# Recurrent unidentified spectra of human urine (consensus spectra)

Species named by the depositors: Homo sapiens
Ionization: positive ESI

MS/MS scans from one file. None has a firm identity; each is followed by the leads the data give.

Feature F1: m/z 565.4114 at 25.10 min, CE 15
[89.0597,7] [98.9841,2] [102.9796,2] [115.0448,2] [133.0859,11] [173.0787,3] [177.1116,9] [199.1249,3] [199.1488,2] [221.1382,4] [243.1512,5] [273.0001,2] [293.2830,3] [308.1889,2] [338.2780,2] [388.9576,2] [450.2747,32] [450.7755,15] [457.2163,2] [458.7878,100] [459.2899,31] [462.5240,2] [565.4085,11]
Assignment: By mass alone: 133.0859 C6H13O3+, 89.0597 C4H9O2+.

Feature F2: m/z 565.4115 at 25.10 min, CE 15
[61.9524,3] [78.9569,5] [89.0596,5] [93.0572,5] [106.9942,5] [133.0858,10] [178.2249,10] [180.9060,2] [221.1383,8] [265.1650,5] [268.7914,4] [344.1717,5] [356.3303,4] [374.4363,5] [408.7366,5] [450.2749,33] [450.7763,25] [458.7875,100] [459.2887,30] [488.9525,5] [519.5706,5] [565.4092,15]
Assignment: By mass alone: 133.0858 C6H13O3+, 89.0596 C4H9O2+.

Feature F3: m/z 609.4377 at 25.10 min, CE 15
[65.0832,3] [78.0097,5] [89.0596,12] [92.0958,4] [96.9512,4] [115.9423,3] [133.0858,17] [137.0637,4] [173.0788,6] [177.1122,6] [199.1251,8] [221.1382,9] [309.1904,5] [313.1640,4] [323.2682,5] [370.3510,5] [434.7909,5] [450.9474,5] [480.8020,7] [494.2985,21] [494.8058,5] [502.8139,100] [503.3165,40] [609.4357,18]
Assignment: By mass alone: 133.0858 C6H13O3+, 89.0596 C4H9O2+. Possible markers: 133.0858 (polyethylene glycol unit).

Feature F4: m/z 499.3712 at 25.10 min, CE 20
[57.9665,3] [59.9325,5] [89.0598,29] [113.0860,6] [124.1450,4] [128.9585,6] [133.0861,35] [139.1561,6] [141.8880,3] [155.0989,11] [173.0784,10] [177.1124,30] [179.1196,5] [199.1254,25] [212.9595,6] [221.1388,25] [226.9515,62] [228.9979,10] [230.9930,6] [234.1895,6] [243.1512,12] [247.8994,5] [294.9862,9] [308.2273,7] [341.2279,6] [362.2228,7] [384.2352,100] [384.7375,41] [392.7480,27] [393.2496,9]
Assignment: By mass alone: 133.0861 C6H13O3+, 89.0598 C4H9O2+. Possible markers: 133.0861 (polyethylene glycol unit), 89.0598 (polyethylene glycol unit).

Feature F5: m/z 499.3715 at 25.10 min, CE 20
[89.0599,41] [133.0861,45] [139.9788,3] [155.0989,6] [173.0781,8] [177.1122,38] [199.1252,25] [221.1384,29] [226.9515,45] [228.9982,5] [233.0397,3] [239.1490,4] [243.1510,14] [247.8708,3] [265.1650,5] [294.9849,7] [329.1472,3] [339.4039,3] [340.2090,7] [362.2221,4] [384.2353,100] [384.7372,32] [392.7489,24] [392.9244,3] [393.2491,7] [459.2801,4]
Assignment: By mass alone: 133.0861 C6H13O3+, 89.0599 C4H9O2+. Possible markers: 133.0861 (polyethylene glycol unit), 89.0599 (polyethylene glycol unit).

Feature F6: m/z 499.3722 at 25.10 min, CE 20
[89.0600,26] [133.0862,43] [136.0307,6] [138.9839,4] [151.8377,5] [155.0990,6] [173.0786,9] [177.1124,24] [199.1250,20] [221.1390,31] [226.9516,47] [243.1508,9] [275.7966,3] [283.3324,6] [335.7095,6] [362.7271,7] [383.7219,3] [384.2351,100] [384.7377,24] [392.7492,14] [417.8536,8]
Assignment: By mass alone: 133.0862 C6H13O3+, 89.0600 C4H9O2+. Possible markers: 133.0862 (polyethylene glycol unit), 89.0600 (polyethylene glycol unit).

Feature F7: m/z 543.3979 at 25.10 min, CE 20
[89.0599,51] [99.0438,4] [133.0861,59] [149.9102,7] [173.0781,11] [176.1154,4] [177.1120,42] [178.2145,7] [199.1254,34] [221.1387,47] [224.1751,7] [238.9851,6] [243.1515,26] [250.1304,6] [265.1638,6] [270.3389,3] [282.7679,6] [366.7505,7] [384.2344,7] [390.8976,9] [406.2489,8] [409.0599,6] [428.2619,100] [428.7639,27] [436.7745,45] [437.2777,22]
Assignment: By mass alone: 133.0861 C6H13O3+, 89.0599 C4H9O2+. Possible markers: 133.0861 (polyethylene glycol unit), 89.0599 (polyethylene glycol unit).

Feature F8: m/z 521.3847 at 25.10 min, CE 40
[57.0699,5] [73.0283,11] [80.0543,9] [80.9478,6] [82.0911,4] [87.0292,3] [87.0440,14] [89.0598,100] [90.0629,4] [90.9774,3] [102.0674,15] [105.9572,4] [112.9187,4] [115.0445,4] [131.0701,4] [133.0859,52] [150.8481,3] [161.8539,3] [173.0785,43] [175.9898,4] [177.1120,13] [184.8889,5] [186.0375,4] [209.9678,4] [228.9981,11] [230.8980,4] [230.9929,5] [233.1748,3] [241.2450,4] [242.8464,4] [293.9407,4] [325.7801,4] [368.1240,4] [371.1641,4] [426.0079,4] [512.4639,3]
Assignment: Best ion formula, uncertain: C31H53O6+. Estimated probability 0.54.
Peaks: m/z 131.0701 C6H11O3+; m/z 87.0440 C4H7O2+; m/z 73.0283 C3H5O2+; m/z 57.0699 C4H9+

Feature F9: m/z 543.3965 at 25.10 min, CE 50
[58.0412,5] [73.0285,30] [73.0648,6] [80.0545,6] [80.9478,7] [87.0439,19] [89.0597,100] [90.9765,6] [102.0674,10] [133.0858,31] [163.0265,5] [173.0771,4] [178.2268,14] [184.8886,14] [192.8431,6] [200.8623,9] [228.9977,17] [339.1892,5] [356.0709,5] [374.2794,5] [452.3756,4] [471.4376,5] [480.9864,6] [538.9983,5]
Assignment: By mass alone: 133.0858 C6H13O3+, 89.0597 C4H9O2+, 87.0439 C4H7O2+, 73.0648 C4H9O+, 73.0285 C3H5O2+. Possible markers: 133.0858 (polyethylene glycol unit), 89.0597 (polyethylene glycol unit).

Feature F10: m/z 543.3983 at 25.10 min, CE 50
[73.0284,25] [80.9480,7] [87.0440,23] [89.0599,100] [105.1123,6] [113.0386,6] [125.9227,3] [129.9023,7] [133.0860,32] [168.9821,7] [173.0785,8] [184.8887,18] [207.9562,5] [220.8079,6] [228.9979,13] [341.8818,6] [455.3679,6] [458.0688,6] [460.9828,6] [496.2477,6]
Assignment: By mass alone: 133.0860 C6H13O3+, 113.0386 C9H5+, 89.0599 C4H9O2+, 87.0440 C4H7O2+, 73.0284 C3H5O2+. Possible markers: 133.0860 (polyethylene glycol unit), 89.0599 (polyethylene glycol unit).

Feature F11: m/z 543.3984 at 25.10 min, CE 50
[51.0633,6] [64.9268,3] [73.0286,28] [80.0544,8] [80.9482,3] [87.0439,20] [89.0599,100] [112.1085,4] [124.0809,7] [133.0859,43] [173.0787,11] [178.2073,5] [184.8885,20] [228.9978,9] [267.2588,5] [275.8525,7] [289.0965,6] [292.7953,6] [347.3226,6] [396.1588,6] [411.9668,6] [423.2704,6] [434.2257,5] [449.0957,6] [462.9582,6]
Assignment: By mass alone: 133.0859 C6H13O3+, 89.0599 C4H9O2+, 87.0439 C4H7O2+, 73.0286 C3H5O2+. Possible markers: 133.0859 (polyethylene glycol unit), 89.0599 (polyethylene glycol unit).

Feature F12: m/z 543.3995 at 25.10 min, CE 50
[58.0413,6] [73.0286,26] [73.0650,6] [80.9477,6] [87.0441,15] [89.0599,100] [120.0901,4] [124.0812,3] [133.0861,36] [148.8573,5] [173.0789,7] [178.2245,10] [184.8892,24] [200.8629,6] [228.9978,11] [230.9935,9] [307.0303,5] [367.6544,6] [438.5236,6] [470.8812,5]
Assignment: By mass alone: 133.0861 C6H13O3+, 89.0599 C4H9O2+, 87.0441 C4H7O2+, 73.0650 C4H9O+, 73.0286 C3H5O2+. Possible markers: 133.0861 (polyethylene glycol unit), 89.0599 (polyethylene glycol unit).

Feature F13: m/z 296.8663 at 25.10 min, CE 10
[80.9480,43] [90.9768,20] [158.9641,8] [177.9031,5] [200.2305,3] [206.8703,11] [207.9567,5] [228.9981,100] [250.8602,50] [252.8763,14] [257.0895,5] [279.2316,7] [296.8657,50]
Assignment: Reads as inorganic or metal-containing ion. Estimated probability 0.80.

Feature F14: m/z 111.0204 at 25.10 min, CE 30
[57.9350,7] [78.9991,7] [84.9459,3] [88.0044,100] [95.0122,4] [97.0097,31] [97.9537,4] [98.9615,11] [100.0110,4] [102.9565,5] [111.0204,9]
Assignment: Reads as inorganic or metal-containing ion. This scan alone may not settle the call. Estimated probability 0.78.

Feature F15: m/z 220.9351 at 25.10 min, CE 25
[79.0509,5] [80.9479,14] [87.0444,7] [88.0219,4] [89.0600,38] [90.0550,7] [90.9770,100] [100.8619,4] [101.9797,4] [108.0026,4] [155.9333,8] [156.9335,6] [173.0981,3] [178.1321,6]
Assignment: Reads as inorganic or metal-containing ion. This scan alone may not settle the call. Estimated probability 0.78.

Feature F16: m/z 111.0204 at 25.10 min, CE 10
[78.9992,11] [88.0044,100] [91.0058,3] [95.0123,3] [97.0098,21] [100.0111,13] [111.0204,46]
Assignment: Reads as inorganic or metal-containing ion. This scan alone may not settle the call. Estimated probability 0.78.
